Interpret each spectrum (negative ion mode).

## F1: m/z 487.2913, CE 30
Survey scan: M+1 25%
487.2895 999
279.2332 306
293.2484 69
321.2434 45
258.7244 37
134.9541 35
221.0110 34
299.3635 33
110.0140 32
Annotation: Ion formula probably C25H43O9-. Eluted at 3.3 min.
Fragment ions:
279.2332: C18H31O2-
293.2484: C19H33O2- (loss of C6H10O7)
321.2434: C20H33O3- (loss of C5H10O6)
487.2895: C25H43O9- precursor

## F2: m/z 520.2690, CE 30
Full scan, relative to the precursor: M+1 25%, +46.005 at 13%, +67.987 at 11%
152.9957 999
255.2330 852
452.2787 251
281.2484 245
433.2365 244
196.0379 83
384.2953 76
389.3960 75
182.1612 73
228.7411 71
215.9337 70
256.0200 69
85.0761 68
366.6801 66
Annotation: A weak lead: LPS 18:2, C24H44NO9P, [M-H]-. Eluted at 3.4 min.
Fragment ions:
152.9957: C3H6O5P-
196.0379: C5H11NO5P-
255.2330: C16H31O2-
281.2484: C18H33O2-
433.2365: C21H38O7P- (loss of C3H5NO2)

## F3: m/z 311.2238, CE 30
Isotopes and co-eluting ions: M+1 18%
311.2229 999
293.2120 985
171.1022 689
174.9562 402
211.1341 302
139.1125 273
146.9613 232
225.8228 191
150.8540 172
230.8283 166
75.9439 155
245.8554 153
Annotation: Ion formula C18H31O4-; adduct and structure open. This scan alone may not settle the call. Eluted at 3.4 min.
Fragment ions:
139.1125: C9H15O- (loss of C9H16O3)
171.1022: C9H15O3- (loss of C9H16O)
211.1341: C12H19O3- (loss of C6H12O)
293.2120: C18H29O3- (loss of H2O)
311.2229: C18H31O4- precursor

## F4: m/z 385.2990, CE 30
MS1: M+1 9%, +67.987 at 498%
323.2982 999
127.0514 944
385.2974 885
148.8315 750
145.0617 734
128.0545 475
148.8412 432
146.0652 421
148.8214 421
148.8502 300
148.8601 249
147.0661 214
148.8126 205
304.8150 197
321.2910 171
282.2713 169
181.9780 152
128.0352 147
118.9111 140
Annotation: Ion formula probably C21H39N2O4-. The selected precursor is its M+2 isotope peak. Eluted at 3.4 min.

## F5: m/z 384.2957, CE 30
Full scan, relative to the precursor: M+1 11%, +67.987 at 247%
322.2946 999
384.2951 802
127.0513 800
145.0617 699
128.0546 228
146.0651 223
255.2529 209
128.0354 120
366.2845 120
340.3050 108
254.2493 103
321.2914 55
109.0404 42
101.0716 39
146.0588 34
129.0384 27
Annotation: Ion formula C21H39N2O4-; adduct and structure open. The selected precursor is its M+1 isotope peak. Eluted at 3.3 min.

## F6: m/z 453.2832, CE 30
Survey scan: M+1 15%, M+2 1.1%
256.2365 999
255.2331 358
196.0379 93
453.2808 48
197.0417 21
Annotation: Ion formula C21H43NO7P-; adduct and structure open. The selected precursor is its M+1 isotope peak. Eluted at 3.4 min.

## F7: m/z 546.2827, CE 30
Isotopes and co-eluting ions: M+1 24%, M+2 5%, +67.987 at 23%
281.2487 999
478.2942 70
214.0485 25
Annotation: A weak lead: LPE 18:1, C23H46NO7P, [M-H+HCOONa]-. This ion alone may not settle the call. Eluted at 3.3 min.
Fragment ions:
281.2487: C18H33O2-
478.2942: C23H45NO7P- (loss of CHNaO2)

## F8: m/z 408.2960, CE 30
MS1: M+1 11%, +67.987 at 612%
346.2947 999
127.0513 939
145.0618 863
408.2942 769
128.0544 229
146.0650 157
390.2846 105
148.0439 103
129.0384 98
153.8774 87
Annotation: Ion formula C23H39N2O4-; adduct and structure open. The selected precursor is its M+1 isotope peak. Eluted at 3.4 min.

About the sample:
Source: Helicoverpa armigera
Instrument: Thermo Fusion Tribrid Orbitrap
This injection: material: whole larvae; method: negative mode; medium: artificial diet; treatment: artificial diet (control); time: mid response (12-24 h); sample source: Mid
Dataset: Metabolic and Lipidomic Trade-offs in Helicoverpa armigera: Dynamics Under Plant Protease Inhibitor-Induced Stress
